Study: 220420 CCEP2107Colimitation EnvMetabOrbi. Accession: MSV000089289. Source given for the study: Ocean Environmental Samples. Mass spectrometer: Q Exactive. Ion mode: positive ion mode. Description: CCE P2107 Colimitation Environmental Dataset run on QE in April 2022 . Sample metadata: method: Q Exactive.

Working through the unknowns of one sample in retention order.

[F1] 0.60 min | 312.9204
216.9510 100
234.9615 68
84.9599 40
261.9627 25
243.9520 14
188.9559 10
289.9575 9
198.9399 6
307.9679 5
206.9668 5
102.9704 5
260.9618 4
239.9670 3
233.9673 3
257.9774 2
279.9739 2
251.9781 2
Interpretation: Reads as inorganic or metal-containing ion. (p = 0.80)

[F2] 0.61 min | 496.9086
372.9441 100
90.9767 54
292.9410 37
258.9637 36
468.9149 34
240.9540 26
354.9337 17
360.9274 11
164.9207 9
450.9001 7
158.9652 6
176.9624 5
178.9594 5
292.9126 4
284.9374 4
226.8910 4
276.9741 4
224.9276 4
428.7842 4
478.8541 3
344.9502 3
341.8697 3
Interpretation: Reads as inorganic or metal-containing ion. A better scan would help confirm this. (p = 0.78)

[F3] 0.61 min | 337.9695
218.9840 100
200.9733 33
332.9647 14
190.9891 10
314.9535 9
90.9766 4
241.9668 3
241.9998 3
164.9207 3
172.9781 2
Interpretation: Reads as inorganic or metal-containing ion. (p = 0.80)

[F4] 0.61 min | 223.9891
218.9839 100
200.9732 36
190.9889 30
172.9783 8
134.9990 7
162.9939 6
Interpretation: Reads as metal adduct ion. (p = 0.58)

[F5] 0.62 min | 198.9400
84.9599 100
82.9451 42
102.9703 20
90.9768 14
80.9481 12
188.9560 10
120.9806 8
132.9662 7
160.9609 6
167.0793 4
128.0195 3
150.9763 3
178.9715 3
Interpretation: Reads as inorganic or metal-containing ion. (p = 0.80)

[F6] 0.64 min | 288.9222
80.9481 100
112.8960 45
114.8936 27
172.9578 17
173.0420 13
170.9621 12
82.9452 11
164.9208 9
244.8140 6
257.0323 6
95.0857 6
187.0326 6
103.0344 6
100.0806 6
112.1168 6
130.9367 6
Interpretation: Reads as inorganic or metal-containing ion. (p = 0.80)

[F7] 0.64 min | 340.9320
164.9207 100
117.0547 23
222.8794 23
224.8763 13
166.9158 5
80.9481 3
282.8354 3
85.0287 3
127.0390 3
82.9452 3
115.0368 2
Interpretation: Reads as inorganic or metal-containing ion. A better scan would help confirm this. (p = 0.78)

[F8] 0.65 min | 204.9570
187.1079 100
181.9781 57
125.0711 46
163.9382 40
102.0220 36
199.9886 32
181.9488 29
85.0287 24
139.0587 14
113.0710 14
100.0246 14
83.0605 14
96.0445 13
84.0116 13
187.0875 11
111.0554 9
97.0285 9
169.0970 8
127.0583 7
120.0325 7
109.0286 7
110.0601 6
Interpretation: Reads as inorganic or metal-containing ion. A better scan would help confirm this. (p = 0.78)

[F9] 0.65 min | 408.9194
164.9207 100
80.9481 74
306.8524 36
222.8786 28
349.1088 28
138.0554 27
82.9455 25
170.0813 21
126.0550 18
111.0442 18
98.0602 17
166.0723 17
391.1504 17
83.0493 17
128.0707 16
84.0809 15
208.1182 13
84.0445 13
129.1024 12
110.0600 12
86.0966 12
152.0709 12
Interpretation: Reads as inorganic or metal-containing ion. A better scan would help confirm this. (p = 0.78)

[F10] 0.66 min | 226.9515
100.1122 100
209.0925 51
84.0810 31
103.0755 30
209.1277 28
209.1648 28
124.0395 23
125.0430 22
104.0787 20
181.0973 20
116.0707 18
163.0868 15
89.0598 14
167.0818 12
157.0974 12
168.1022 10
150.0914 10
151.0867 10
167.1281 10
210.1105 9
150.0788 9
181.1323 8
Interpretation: Reads as inorganic or metal-containing ion. A better scan would help confirm this. (p = 0.78)

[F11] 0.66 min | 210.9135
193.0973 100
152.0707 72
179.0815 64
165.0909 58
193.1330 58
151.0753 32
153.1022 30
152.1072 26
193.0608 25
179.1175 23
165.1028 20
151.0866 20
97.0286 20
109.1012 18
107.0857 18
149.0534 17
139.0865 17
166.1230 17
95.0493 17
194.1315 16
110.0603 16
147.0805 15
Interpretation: Unknown.

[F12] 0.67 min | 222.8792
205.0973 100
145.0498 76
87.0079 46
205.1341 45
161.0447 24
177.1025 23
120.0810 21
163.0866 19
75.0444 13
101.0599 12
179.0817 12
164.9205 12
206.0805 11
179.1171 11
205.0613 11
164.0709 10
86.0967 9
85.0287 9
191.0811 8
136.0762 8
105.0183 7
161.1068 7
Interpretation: Unassigned.

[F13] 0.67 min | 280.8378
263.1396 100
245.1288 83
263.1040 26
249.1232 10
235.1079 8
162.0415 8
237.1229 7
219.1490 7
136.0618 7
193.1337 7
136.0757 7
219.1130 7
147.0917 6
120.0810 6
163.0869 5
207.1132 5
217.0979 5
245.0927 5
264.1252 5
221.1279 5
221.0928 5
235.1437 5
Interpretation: Reads as inorganic or metal-containing ion. A better scan would help confirm this. (p = 0.78)

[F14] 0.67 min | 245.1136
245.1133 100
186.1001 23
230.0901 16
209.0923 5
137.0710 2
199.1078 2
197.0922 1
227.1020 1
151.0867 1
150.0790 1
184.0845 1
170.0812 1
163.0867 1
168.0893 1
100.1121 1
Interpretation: [M+H]+ of C10H16N2O5, probably Palythine, COC1=C(NCC(=O)O)CC(O)(CO)CC1=N. (p = 0.79).
Assigned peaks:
  137.0710 = C7H9N2O+ (C3H8O4 lost)
  151.0867 = C8H11N2O+ (C2H6O4 lost)
  197.0922 = C9H13N2O3+ (CH4O2 lost)
  199.1078 = C9H15N2O3+ (CH2O2 lost)
  209.0923 = C10H13N2O3+ (2 H2O lost)
  227.1020 = C10H15N2O4+ (H2O lost)
  230.0901 = C9H14N2O5+•
  245.1133 = C10H17N2O5+ (precursor)
Possible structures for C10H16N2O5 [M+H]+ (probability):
  79% Palythine, COC1=C(NCC(=O)O)CC(O)(CO)CC1=N
  21% other

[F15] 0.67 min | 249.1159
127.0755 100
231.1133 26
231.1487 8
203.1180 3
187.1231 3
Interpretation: Formula candidates: C11H21O4S+ (40% of fragment height). Fragments with one fitting formula: 127.0755 C7H11O2+.
